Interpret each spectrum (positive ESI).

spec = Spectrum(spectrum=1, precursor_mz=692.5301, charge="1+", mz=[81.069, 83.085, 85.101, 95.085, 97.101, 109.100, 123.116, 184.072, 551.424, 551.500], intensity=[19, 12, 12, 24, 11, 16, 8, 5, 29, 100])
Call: By mass alone: 123.116 C9H15+, 109.100 C8H13+, 97.101 C7H13+, 95.085 C7H11+, 85.101 C6H13+, 83.085 C6H11+, 81.069 C6H9+. Eluted at 319 s.

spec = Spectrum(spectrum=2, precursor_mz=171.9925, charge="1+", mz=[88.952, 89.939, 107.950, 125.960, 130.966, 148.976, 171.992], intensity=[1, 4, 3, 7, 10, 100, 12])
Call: Reads as inorganic or metal-containing ion. Estimated probability 0.80. Eluted at 255 s.

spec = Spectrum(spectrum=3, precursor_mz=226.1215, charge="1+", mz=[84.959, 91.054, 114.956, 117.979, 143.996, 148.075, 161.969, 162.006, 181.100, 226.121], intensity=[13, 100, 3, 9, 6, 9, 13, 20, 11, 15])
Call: Best ion formula, uncertain: C15H16NO+. Estimated probability 0.82. Eluted at 255 s.
Peaks:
  91.054 C7H7+ (loss of C8H9NO)
  148.075 C9H10NO+ (loss of C6H6)
  181.100 C14H13+ (loss of CH3NO)
  226.121 C15H16NO+ (precursor)

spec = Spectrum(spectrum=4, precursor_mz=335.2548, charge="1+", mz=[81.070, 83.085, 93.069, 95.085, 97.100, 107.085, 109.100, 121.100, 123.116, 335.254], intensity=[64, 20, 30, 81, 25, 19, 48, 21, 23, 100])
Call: Tentatively the lipid MG 18:3 (C21H36O4, [M+H-H2O]+). Estimated probability 0.67. Eluted at 330 s.
Peaks:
  81.070 C6H9+
  83.085 C6H11+
  93.069 C7H9+
  95.085 C7H11+
  97.100 C7H13+
  107.085 C8H11+
  109.100 C8H13+
  121.100 C9H13+
  123.116 C9H15+
  335.254 C21H35O3+ (precursor)

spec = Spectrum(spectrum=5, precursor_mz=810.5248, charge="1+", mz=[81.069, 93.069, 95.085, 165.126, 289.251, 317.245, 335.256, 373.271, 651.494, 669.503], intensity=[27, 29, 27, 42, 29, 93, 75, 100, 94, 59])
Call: Best ion formula, uncertain: C44H77NO10P+. Class: Glycerophospholipids. A better scan would help confirm this. Estimated probability 0.89. Eluted at 323 s.
Peaks:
  81.069 C6H9+
  93.069 C7H9+
  95.085 C7H11+
  165.126 C11H17O+
  289.251 C20H33O+
  317.245 C21H33O2+
  335.256 C21H35O3+
  373.271 C24H37O3+
  651.494 C42H67O5+ (loss of C2H10NO5P)

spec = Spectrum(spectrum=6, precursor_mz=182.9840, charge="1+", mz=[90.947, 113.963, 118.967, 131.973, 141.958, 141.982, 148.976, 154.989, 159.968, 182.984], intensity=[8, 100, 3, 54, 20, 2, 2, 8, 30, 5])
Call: Reads as inorganic or metal-containing ion. Estimated probability 0.80. Eluted at 284 s.

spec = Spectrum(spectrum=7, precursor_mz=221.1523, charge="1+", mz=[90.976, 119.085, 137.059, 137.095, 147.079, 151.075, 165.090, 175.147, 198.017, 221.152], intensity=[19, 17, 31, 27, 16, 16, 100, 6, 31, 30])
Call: Tentatively 2,6-Di-tert-butyl-1,4-benzoquinone, CC(C)(C)C1=CC(=O)C=C(C(C)(C)C)C1=O (C14H20O2, [M+H]+). Estimated probability 0.63. Eluted at 299 s.
Peaks:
  119.085 C9H11+ (loss of C5H10O2)
  137.059 C8H9O2+ (loss of C6H12)
  137.095 C9H13O+ (loss of C5H8O)
  147.079 C10H11O+ (loss of C4H10O)
  151.075 C9H11O2+ (loss of C5H10)
  165.090 C10H13O2+ (loss of C4H8)
  175.147 C13H19+ (loss of CH2O2)
  221.152 C14H21O2+ (precursor)
Structure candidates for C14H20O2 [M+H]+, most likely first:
  0.63 2,6-Di-tert-butyl-1,4-benzoquinone, CC(C)(C)C1=CC(=O)C=C(C(C)(C)C)C1=O
  0.07 CC(C)(C)C1=CC(=O)C(C(C)(C)C)=CC1=O
  0.06 2,2,5,7,8-Pentamethyl-6-chromanol, Cc1c(C)c2c(c(C)c1O)CCC(C)(C)O2
  0.04 2,6-di(butan-2-yl)cyclohexa-2,5-diene-1,4-dione, CCC(C)C1=CC(=O)C=C(C(C)CC)C1=O
  0.20 something else

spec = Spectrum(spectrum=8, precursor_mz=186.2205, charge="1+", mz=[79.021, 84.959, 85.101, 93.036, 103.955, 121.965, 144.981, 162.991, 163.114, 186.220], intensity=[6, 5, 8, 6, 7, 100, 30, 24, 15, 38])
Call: Best ion formula, uncertain: C12H28N+. Some main peaks are unassigned, so the spectrum may be mixed. Eluted at 254 s.

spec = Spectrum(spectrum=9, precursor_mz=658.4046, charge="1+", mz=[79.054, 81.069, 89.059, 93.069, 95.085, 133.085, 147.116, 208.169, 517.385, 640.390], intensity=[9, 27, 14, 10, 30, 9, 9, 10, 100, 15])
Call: Best ion formula, uncertain: C34H61NO9P+. Estimated probability 0.59. Eluted at 331 s.
Peaks:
  79.054 C6H7+
  81.069 C6H9+
  93.069 C7H9+
  95.085 C7H11+
  147.116 C11H15+
  208.169 C13H22NO+
  517.385 C32H53O5+ (loss of C2H8NO4P)

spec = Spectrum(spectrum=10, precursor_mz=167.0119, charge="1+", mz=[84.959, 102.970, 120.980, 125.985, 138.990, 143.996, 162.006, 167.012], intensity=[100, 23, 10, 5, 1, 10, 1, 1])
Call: Reads as inorganic or metal-containing ion. Estimated probability 0.80. Eluted at 269 s.

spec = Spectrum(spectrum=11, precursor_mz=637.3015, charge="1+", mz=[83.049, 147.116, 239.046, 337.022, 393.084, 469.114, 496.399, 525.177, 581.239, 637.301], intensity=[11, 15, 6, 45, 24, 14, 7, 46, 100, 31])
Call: Tentatively CC(C)(C)c1ccc(OP2(=O)OCC3(CO2)COP(=O)(Oc2ccc(C(C)(C)C)cc2C(C)(C)C)OC3)c(C(C)(C)C)c1 (C33H50O8P2, [M+H]+). Class: Organic phosphoric acids and derivatives. Estimated probability 0.64. Eluted at 332 s.
Peaks:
  83.049 C5H7O+
  147.116 C11H15+
  239.046 C11H12O4P+
  337.022 C11H15O8P2+
  393.084 C15H23O8P2+
  469.114 C21H27O8P2+ (loss of C12H24)
  525.177 C25H35O8P2+ (loss of C8H16)
  581.239 C29H43O8P2+ (loss of C4H8)
  637.301 C33H51O8P2+ (precursor)
Structure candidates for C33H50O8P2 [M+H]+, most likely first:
  0.64 CC(C)(C)c1ccc(OP2(=O)OCC3(CO2)COP(=O)(Oc2ccc(C(C)(C)C)cc2C(C)(C)C)OC3)c(C(C)(C)C)c1
  0.36 something else

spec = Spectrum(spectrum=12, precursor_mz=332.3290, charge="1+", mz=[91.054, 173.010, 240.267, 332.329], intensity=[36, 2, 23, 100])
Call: [M]+ of C23H42N; a weak lead is Benzyl-dimethyl-tetradecylammonium, CCCCCCCCCCCCCC[N+](C)(C)Cc1ccccc1 or something close to it. Class: Benzene and substituted derivatives. Estimated probability 0.58. Eluted at 311 s.
Peaks:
  91.054 C7H7+
  240.267 C16H34N+ (loss of C7H8)
  332.329 C23H42N+ (precursor)
Structure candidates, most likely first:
  0.58 Benzyl-dimethyl-tetradecylammonium, CCCCCCCCCCCCCC[N+](C)(C)Cc1ccccc1 as [M]+
  0.04 Piptamine(antibiotic), CCCCCCCCCCCCCCCN(C)Cc1ccccc1 as [M+H]+
  0.03 N-benzylhexadecan-1-amine, CCCCCCCCCCCCCCCCNCc1ccccc1 as [M+H]+
  0.35 something else

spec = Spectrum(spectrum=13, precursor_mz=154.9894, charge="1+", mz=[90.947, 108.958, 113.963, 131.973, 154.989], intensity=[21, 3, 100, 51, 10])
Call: Reads as inorganic or metal-containing ion. Estimated probability 0.80. Eluted at 258 s.

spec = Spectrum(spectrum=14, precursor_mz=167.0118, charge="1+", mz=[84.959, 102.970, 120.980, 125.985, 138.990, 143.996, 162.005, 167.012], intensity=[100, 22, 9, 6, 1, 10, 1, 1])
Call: Reads as inorganic or metal-containing ion. Estimated probability 0.80. Eluted at 306 s.

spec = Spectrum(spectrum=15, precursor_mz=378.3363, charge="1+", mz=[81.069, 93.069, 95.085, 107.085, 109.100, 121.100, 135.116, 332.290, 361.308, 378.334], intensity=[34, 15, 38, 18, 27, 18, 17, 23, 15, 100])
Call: Best ion formula, uncertain: C24H44NO2+. Estimated probability 0.76. Eluted at 336 s.
Peaks:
  81.069 C6H9+
  93.069 C7H9+
  95.085 C7H11+
  107.085 C8H11+
  109.100 C8H13+
  121.100 C9H13+
  135.116 C10H15+
  361.308 C24H41O2+ (loss of NH3)
  378.334 C24H44NO2+ (precursor)

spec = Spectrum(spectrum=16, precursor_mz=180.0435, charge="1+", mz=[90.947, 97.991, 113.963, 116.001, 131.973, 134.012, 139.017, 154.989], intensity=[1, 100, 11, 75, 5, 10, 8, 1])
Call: Likely calcium adduct ion: CaC6H10N3O+. Estimated probability 0.79. Eluted at 265 s.

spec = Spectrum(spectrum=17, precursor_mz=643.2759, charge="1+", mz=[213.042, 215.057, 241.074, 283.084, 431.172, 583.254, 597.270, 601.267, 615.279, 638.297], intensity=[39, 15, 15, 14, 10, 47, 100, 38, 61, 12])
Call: Tentative formulas, best first: C32H43N4O8S+ 0.08. Precursor loses C2H2O to 601.267, CH2O2 to 597.270. Eluted at 256 s.

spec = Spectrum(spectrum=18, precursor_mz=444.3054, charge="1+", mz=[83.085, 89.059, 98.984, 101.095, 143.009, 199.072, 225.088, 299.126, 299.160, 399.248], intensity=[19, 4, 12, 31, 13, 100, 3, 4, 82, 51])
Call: C20H47NO7P+; most likely C20H43O7P as [M+NH4]+. No structure assigned. Estimated probability 0.84. Eluted at 310 s.
Peaks:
  83.085 C6H11+
  98.984 H4O4P+
  101.095 C6H13O+
  143.009 C2H8O5P+
  199.072 C6H16O5P+
  299.160 C12H28O6P+ (loss of C8H19NO)
  399.248 C18H40O7P+ (loss of C2H7N)
Structure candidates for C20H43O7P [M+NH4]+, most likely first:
  0.10 CCCCCCOCCOP(=O)(OCCOCCCC)OCCOCCCC (in silico)
  0.90 something else

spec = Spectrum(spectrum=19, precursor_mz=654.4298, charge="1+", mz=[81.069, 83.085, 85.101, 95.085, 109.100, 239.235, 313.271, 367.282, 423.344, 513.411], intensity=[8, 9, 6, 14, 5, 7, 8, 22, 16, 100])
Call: Best ion formula, uncertain: C32H65NO10P+. Estimated probability 0.64. Eluted at 316 s.
Peaks:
  81.069 C6H9+
  83.085 C6H11+
  85.101 C6H13+
  95.085 C7H11+
  109.100 C8H13+
  239.235 C16H31O+
  313.271 C19H37O3+
  367.282 C22H39O4+
  423.344 C26H47O4+
  513.411 C30H57O6+ (loss of C2H8NO4P)

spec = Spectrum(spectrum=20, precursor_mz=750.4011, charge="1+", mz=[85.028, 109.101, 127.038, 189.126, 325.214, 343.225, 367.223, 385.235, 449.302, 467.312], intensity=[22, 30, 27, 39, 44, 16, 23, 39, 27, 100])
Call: C39H60NO13+; most likely C39H56O13 as [M+NH4]+. No structure assigned. Estimated probability 0.81. Eluted at 254 s.
Peaks:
  85.028 C4H5O2+
  109.101 C8H13+
  127.038 C6H7O3+
  189.126 C13H17O+
  325.214 C22H29O2+
  343.225 C22H31O3+
  367.223 C24H31O3+
  385.235 C24H33O4+
  449.302 C30H41O3+
  467.312 C30H43O4+
Structure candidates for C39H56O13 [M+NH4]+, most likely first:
  0.17 CC(C)=CC1CC(C)(O)C2C(CC3(C)C4CC=C5C(CC(OC6OC(COC(=O)CC(=O)O)C(O)C(O)C6O)C(=O)C5(C)C)C4(C)C(=O)CC23C)O1 (in silico)
  0.83 something else

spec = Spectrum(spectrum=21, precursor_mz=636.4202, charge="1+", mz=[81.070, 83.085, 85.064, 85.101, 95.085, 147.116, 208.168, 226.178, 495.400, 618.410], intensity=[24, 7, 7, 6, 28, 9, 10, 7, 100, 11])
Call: Tentatively the lipid PE 27:1;O (C32H62NO9P, [M+H]+). Estimated probability 0.71. Eluted at 326 s.
Peaks:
  81.070 C6H9+
  83.085 C6H11+
  85.064 C5H9O+
  85.101 C6H13+
  95.085 C7H11+
  147.116 C11H15+
  208.168 C13H22NO+
  226.178 C13H24NO2+
  495.400 C30H55O5+ (loss of C2H8NO4P)
  618.410 C32H61NO8P+ (loss of H2O)

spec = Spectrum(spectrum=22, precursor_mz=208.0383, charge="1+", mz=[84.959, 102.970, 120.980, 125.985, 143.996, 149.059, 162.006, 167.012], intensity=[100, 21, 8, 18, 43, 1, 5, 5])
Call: Likely calcium adduct ion: CaC7H10N3O2+. Estimated probability 0.80. Eluted at 270 s.

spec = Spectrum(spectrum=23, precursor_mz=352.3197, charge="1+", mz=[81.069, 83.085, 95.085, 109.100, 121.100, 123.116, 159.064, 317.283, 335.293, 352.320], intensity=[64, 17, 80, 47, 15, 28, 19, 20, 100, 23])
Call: Tentatively the lipid FA 22:3 (C22H38O2, [M+NH4]+). Estimated probability 0.55. Eluted at 330 s.
Peaks:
  81.069 C6H9+
  83.085 C6H11+
  95.085 C7H11+
  109.100 C8H13+
  121.100 C9H13+
  123.116 C9H15+
  335.293 C22H39O2+ (loss of NH3)
  352.320 C22H42NO2+ (precursor)

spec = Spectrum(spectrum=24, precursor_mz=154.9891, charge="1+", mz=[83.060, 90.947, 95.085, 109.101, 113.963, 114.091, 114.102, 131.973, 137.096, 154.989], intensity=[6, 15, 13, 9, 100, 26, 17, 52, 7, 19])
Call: Likely iron adduct ion: FeC4H7N2O+. A better scan would help confirm this. Estimated probability 0.90. Eluted at 332 s.

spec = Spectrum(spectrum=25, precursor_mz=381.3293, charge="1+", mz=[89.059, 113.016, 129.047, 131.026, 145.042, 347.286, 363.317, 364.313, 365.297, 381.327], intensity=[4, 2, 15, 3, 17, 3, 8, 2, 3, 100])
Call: By mass alone: 89.059 C4H9O2+. Often a marker: 89.059 (polyethylene glycol unit); isomers are possible. Eluted at 325 s.

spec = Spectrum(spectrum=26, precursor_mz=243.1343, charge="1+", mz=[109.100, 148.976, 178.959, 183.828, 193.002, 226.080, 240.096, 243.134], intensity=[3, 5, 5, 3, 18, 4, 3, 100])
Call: Ion formula C14H20NaO2+; adduct and structure open. Another ion of the same compound would help confirm this. Eluted at 300 s.

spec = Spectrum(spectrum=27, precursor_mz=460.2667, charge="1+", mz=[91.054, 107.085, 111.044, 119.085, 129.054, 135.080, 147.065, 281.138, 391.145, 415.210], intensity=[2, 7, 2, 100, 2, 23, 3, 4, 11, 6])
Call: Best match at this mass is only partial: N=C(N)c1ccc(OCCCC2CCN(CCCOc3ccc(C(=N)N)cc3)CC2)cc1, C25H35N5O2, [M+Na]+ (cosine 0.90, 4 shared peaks). Tentative formulas, best first: C26H38NO6+ 0.82. Assuming C26H38NO6+: main product ions: 415.210 C24H31O6+, 135.080 C9H11O+, 119.085 C9H11+, 107.085 C8H11+. Eluted at 286 s.

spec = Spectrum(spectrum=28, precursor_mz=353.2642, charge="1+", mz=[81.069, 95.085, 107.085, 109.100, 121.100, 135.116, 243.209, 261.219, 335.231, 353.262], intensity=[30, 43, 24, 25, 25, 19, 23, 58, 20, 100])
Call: Tentative formulas, best first: C19H38NaO4+ 0.09. By mass alone: 135.116 C10H15+, 121.100 C9H13+, 109.100 C8H13+, 107.085 C8H11+, 95.085 C7H11+, 81.069 C6H9+. Eluted at 319 s.

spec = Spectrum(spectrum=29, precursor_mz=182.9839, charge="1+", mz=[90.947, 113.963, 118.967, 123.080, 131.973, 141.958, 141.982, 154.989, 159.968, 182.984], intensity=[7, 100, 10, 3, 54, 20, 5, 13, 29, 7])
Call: Reads as inorganic or metal-containing ion. Estimated probability 0.80. Eluted at 336 s.

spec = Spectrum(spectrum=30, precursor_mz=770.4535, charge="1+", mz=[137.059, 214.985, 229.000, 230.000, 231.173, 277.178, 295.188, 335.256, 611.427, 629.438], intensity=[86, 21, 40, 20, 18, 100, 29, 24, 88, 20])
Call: By mass alone: 137.059 C8H9O2+. Eluted at 329 s.

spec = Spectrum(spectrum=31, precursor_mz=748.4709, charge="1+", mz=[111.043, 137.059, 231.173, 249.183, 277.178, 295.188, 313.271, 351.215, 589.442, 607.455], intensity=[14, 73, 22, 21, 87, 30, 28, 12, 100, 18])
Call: Best ion formula, uncertain: C38H71NO11P+. Estimated probability 0.52. Eluted at 325 s.
Peaks:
  111.043 C6H7O2+
  137.059 C8H9O2+
  231.173 C16H23O+
  249.183 C16H25O2+
  277.178 C17H25O3+
  295.188 C17H27O4+
  313.271 C19H37O3+
  351.215 C20H31O5+
  589.442 C36H61O6+ (loss of C2H10NO5P)
  607.455 C36H63O7+ (loss of C2H8NO4P)

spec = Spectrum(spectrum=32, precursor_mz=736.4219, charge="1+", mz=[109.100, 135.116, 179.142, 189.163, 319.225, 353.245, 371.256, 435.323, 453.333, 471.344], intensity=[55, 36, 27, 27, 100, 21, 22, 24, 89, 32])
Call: C39H62NO12+; most likely C39H58O12 as [M+NH4]+. No structure assigned. Estimated probability 0.87. Eluted at 251 s.
Peaks:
  109.100 C8H13+
  135.116 C10H15+
  179.142 C12H19O+
  189.163 C14H21+
  319.225 C20H31O3+
  353.245 C24H33O2+
  371.256 C24H35O3+
  435.323 C30H43O2+
  453.333 C30H45O3+
  471.344 C30H47O4+

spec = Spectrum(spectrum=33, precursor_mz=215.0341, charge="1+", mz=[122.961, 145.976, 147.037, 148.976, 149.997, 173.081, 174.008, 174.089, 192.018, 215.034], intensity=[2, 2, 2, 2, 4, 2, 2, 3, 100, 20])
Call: Likely iron adduct ion: FeC6H13N3O2+. Estimated probability 0.63. Eluted at 341 s.

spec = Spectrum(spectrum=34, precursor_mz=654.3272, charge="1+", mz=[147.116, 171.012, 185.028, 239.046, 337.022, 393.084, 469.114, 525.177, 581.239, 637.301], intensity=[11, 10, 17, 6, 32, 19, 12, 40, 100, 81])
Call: Tentatively CC(C)(C)c1ccc(OP2(=O)OCC3(CO2)COP(=O)(Oc2ccc(C(C)(C)C)cc2C(C)(C)C)OC3)c(C(C)(C)C)c1 (C33H50O8P2, [M+NH4]+). Class: Organic phosphoric acids and derivatives. Estimated probability 0.65. Eluted at 333 s.
Peaks:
  147.116 C11H15+
  239.046 C11H12O4P+
  337.022 C11H15O8P2+
  393.084 C15H23O8P2+
  469.114 C21H27O8P2+ (loss of C12H27N)
  525.177 C25H35O8P2+ (loss of C8H19N)
  581.239 C29H43O8P2+ (loss of C4H11N)
  637.301 C33H51O8P2+ (loss of NH3)
Structure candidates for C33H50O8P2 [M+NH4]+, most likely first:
  0.65 CC(C)(C)c1ccc(OP2(=O)OCC3(CO2)COP(=O)(Oc2ccc(C(C)(C)C)cc2C(C)(C)C)OC3)c(C(C)(C)C)c1
  0.35 something else

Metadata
Organism or sample type: Cucumis melo
Instrument: Q Exactive
Material: seed radicle
Treatment: fengycin
Data set: Bacterized roots 3 (missing samples)
